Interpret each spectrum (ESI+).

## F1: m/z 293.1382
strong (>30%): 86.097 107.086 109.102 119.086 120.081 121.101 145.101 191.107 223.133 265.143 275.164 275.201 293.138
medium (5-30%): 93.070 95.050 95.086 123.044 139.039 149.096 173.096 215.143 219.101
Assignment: Precursor loses CO to 265.143. Fragments with one fitting formula: 149.096 C10H13O+, 145.101 C11H13+, 139.039 C7H7O3+, 123.044 C7H7O2+, 121.101 C9H13+, 119.086 C9H11+, 109.102 C8H13+, 107.086 C8H11+, 95.086 C7H11+, 95.050 C6H7O+, 93.070 C7H9+, 86.097 C5H12N+. No confident formula. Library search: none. Elutes at 7.3 min.

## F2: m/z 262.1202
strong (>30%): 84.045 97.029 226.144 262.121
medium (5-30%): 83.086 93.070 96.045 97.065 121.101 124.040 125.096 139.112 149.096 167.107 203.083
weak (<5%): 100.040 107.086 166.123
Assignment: Precursor loses HCl to 226.144. Fragments with one fitting formula: 149.096 C10H13O+, 139.112 C9H15O+, 125.096 C8H13O+, 124.040 C6H6NO2+, 121.101 C9H13+, 97.065 C6H9O+, 97.029 C5H5O2+, 96.045 C5H6NO+, 93.070 C7H9+. No confident formula. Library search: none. Elutes at 7.5 min.

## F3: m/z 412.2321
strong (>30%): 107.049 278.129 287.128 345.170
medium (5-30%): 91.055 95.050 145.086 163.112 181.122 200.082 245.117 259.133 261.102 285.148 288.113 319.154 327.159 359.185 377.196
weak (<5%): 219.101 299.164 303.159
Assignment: Ion C21H34NO7+, likely [M+NH4]+ of C21H30O7; structure open. Elutes at 7.8 min.

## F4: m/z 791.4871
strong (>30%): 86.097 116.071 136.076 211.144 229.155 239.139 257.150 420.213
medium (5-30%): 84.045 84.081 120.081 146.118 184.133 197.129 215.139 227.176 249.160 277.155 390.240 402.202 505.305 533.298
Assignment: Fragments with one fitting formula: 146.118 C7H16NO2+, 136.076 C8H10NO+, 116.071 C5H10NO2+. No confident formula. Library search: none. Elutes at 7.9 min.

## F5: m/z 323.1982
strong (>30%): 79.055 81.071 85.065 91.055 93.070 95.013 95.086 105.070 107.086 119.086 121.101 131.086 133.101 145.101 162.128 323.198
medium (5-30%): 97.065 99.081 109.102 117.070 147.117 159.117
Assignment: Fragments with one fitting formula: 162.128 C11H16N+, 159.117 C12H15+, 147.117 C11H15+, 145.101 C11H13+, 133.101 C10H13+, 131.086 C10H11+, 121.101 C9H13+, 119.086 C9H11+, 117.070 C9H9+, 109.102 C8H13+, 107.086 C8H11+, 105.070 C8H9+, 99.081 C6H11O+, 97.065 C6H9O+, 95.086 C7H11+, 95.013 C5H3O2+, 93.070 C7H9+, 91.055 C7H7+, 85.065 C5H9O+. No confident formula. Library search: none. Elutes at 7.9 min.

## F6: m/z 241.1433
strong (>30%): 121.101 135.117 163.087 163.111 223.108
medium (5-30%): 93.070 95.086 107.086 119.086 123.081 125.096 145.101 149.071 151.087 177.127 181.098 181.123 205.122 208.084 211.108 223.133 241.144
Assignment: Ion C13H21O4+, likely [M+H]+ of C13H20O4; structure open. Estimated probability 0.79. Elutes at 7.9 min.
Annotated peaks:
  93.070 C7H9+
  95.086 C7H11+
  107.086 C8H11+
  119.086 C9H11+
  121.101 C9H13+
  123.081 C8H11O+
  125.096 C8H13O+
  135.117 C10H15+
  145.101 C11H13+ (loss of C2H8O4)
  163.111 C11H15O+ (loss of C2H6O3)
  177.127 C12H17O+ (loss of CH2O2 + H2O)
  181.123 C11H17O2+ (loss of C2H4O2)
  205.122 C13H17O2+ (loss of 2 H2O)
  223.133 C13H19O3+ (loss of H2O)
  241.144 C13H21O4+ precursor

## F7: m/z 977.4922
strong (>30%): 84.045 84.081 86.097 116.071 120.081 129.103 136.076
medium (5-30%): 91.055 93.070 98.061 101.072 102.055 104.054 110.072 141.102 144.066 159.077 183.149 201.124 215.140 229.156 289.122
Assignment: Fragments with one fitting formula: 159.077 C6H11N2O3+, 144.066 C6H10NO3+, 141.102 C7H13N2O+, 136.076 C8H10NO+, 116.071 C5H10NO2+, 110.072 C5H8N3+, 102.055 C4H8NO2+, 98.061 C5H8NO+, 93.070 C7H9+, 91.055 C7H7+, 86.097 C5H12N+, 84.045 C4H6NO+. No confident formula. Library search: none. Elutes at 7.9 min.

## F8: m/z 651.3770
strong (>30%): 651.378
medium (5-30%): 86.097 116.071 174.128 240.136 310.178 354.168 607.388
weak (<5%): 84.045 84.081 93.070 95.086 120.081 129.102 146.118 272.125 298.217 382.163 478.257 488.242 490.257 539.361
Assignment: Precursor loses CO2 to 607.388. Fragments with one fitting formula: 174.128 C12H16N+, 146.118 C7H16NO2+, 116.071 C5H10NO2+, 95.086 C7H11+, 93.070 C7H9+. No confident formula. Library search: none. Elutes at 8.0 min.

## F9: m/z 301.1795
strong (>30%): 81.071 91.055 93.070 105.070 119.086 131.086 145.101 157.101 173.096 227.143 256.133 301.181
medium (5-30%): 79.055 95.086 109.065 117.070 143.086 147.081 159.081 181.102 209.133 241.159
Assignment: Ion formula C19H25O3+; adduct and structure open. Estimated probability 0.99. Elutes at 8.0 min.
Annotated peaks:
  79.055 C6H7+
  81.071 C6H9+
  91.055 C7H7+
  93.070 C7H9+
  95.086 C7H11+
  105.070 C8H9+
  109.065 C7H9O+
  117.070 C9H9+
  119.086 C9H11+
  131.086 C10H11+
  143.086 C11H11+
  145.101 C11H13+
  147.081 C10H11O+
  157.101 C12H13+
  159.081 C11H11O+
  173.096 C12H13O+
  181.102 C14H13+
  209.133 C16H17+ (loss of C3H8O3)
  227.143 C16H19O+ (loss of C3H6O2)
  241.159 C17H21O+ (loss of C2H4O2)
  301.181 C19H25O3+ precursor

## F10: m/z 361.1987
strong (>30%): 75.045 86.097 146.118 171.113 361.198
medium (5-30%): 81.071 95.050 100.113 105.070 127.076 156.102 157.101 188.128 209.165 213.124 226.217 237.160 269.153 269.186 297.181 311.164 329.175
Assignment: Fragments with one fitting formula: 171.113 C8H15N2O2+, 157.101 C12H13+, 156.102 C8H14NO2+, 146.118 C7H16NO2+, 127.076 C7H11O2+, 105.070 C8H9+, 100.113 C6H14N+, 95.050 C6H7O+, 86.097 C5H12N+. No confident formula. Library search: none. Elutes at 8.1 min.

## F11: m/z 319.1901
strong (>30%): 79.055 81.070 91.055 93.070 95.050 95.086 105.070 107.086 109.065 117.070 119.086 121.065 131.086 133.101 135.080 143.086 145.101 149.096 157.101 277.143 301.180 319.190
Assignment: Ion C19H27O4+, likely [M+H]+ of C19H26O4; structure open. Estimated probability 0.75. Elutes at 8.2 min.
Annotated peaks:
  79.055 C6H7+
  81.070 C6H9+
  91.055 C7H7+
  93.070 C7H9+
  95.050 C6H7O+
  95.086 C7H11+
  105.070 C8H9+
  107.086 C8H11+
  109.065 C7H9O+
  117.070 C9H9+
  119.086 C9H11+
  121.065 C8H9O+
  131.086 C10H11+
  133.101 C10H13+
  135.080 C9H11O+
  143.086 C11H11+
  145.101 C11H13+
  149.096 C10H13O+
  157.101 C12H13+
  277.143 C16H21O4+ (loss of C3H6)
  301.180 C19H25O3+ (loss of H2O)
  319.190 C19H27O4+ precursor

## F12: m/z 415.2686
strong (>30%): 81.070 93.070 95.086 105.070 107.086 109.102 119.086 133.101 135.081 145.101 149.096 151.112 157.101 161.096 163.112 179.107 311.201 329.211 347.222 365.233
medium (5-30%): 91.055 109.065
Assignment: Fragments with one fitting formula: 163.112 C11H15O+, 157.101 C12H13+, 151.112 C10H15O+, 149.096 C10H13O+, 145.101 C11H13+, 135.081 C9H11O+, 133.101 C10H13+, 119.086 C9H11+, 109.102 C8H13+, 109.065 C7H9O+, 107.086 C8H11+, 105.070 C8H9+, 95.086 C7H11+, 93.070 C7H9+, 91.055 C7H7+. No confident formula. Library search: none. Elutes at 8.3 min.

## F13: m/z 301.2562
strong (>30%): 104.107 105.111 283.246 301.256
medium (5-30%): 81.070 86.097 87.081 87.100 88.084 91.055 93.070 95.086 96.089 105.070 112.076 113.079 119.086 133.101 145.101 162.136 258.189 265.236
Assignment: Ion C17H34NO3+, likely [M+H]+ of C17H33NO3; structure open. What was isolated is the M+1 isotope of that ion. Estimated probability 0.79. Elutes at 8.4 min.

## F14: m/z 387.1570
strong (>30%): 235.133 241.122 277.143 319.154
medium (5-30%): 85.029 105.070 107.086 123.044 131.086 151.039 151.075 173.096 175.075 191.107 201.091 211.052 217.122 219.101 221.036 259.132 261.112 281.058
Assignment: Fragments with one fitting formula: 131.086 C10H11+, 123.044 C7H7O2+, 107.086 C8H11+, 105.070 C8H9+. Ranked ion formulas (unconfirmed): C18H28O7P+ (score 0.17, explains 87%). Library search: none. Elutes at 8.6 min.

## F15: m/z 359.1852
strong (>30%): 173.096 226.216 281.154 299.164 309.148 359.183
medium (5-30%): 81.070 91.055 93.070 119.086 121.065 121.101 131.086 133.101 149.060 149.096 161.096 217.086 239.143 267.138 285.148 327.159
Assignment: Precursor loses CH4O to 327.159, C2H4O2 to 299.164. Fragments with one fitting formula: 149.096 C10H13O+, 133.101 C10H13+, 131.086 C10H11+, 121.101 C9H13+, 121.065 C8H9O+, 119.086 C9H11+, 93.070 C7H9+, 91.055 C7H7+. No confident formula. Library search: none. Elutes at 8.8 min.

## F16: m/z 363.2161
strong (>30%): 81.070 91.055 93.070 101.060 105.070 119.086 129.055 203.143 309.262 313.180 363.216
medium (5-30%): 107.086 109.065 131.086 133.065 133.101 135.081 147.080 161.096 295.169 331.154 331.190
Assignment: Ion C21H31O5+, likely [M+H]+ of C21H30O5; structure open. Estimated probability 0.72. Elutes at 9.2 min.
Annotated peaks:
  81.070 C6H9+
  91.055 C7H7+
  93.070 C7H9+
  101.060 C5H9O2+
  105.070 C8H9+
  107.086 C8H11+
  109.065 C7H9O+
  119.086 C9H11+
  129.055 C6H9O3+
  131.086 C10H11+
  133.065 C9H9O+
  133.101 C10H13+
  135.081 C9H11O+
  147.080 C10H11O+
  161.096 C11H13O+
  203.143 C14H19O+
  295.169 C20H23O2+ (loss of CH8O3)
  313.180 C20H25O3+ (loss of CH6O2)
  331.190 C20H27O4+ (loss of CH4O)
  363.216 C21H31O5+ precursor

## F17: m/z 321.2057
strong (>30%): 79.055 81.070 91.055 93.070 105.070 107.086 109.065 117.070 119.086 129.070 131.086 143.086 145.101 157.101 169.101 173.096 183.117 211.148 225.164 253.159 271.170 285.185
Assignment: Ion C19H29O4+, likely [M+H]+ of C19H28O4; structure open. Estimated probability 0.75. Elutes at 9.3 min.
Annotated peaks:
  79.055 C6H7+
  81.070 C6H9+
  91.055 C7H7+
  93.070 C7H9+
  105.070 C8H9+
  107.086 C8H11+
  109.065 C7H9O+
  117.070 C9H9+
  119.086 C9H11+
  129.070 C10H9+
  131.086 C10H11+
  143.086 C11H11+
  145.101 C11H13+
  157.101 C12H13+
  169.101 C13H13+
  173.096 C12H13O+
  211.148 C16H19+
  225.164 C17H21+ (loss of C2H8O4)
  253.159 C18H21O+ (loss of CH8O3)
  271.170 C18H23O2+ (loss of CH6O2)
  285.185 C19H25O2+ (loss of 2 H2O)

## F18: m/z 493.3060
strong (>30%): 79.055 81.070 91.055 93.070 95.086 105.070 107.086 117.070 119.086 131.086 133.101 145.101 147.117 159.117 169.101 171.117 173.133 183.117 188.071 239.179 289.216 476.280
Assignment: Ion formula probably C30H41N2O4+. Estimated probability 0.74. Elutes at 9.5 min.
Annotated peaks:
  79.055 C6H7+
  81.070 C6H9+
  91.055 C7H7+
  93.070 C7H9+
  95.086 C7H11+
  105.070 C8H9+
  107.086 C8H11+
  117.070 C9H9+
  119.086 C9H11+
  131.086 C10H11+
  133.101 C10H13+
  145.101 C11H13+
  147.117 C11H15+
  159.117 C12H15+
  169.101 C13H13+
  171.117 C13H15+
  173.133 C13H17+
  183.117 C14H15+
  188.071 C11H10NO2+
  239.179 C18H23+
  289.216 C19H29O2+
  476.280 C30H38NO4+ (loss of NH3)

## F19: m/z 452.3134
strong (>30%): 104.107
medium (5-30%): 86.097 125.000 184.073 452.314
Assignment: A weak lead: LPC O-14:1, C22H46NO6P, [M+H]+. Estimated probability 0.55. Elutes at 9.5 min.
Annotated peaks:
  86.097 C5H12N+
  104.107 C5H14NO+
  125.000 C2H6O4P+
  184.073 C5H15NO4P+
  452.314 C22H47NO6P+ precursor

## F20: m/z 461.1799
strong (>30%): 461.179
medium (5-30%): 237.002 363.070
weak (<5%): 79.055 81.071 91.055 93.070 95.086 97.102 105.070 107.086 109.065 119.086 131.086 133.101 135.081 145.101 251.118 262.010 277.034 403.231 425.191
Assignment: Ion formula probably C24H29O9+. Elutes at 9.5 min.

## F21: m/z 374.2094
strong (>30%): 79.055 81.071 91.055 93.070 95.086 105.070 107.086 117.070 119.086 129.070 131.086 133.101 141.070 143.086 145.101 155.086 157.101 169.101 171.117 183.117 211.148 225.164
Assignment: Fragments with one fitting formula: 171.117 C13H15+, 169.101 C13H13+, 157.101 C12H13+, 155.086 C12H11+, 145.101 C11H13+, 143.086 C11H11+, 141.070 C11H9+, 133.101 C10H13+, 131.086 C10H11+, 129.070 C10H9+, 119.086 C9H11+, 117.070 C9H9+, 107.086 C8H11+, 105.070 C8H9+, 95.086 C7H11+, 93.070 C7H9+, 91.055 C7H7+. No confident formula. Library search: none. Elutes at 9.6 min.

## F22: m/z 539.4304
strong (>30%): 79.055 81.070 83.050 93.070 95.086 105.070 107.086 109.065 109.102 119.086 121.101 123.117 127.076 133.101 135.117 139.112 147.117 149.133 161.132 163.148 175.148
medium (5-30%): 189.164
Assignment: Fragments with one fitting formula: 163.148 C12H19+, 161.132 C12H17+, 149.133 C11H17+, 147.117 C11H15+, 139.112 C9H15O+, 135.117 C10H15+, 133.101 C10H13+, 127.076 C7H11O2+, 123.117 C9H15+, 121.101 C9H13+, 119.086 C9H11+, 109.102 C8H13+, 109.065 C7H9O+, 107.086 C8H11+, 105.070 C8H9+, 95.086 C7H11+, 93.070 C7H9+, 83.050 C5H7O+. No confident formula. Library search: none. Elutes at 9.8 min.

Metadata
Source given for the study: Lingulodinium
MS platform: Q Exactive
Preparation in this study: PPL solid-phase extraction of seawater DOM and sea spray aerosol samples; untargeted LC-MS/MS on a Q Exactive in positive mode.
This injection: setting: coastal pier, red tide bloom; material: seawater dissolved organic matter (PPL extracted); method: positive mode
Data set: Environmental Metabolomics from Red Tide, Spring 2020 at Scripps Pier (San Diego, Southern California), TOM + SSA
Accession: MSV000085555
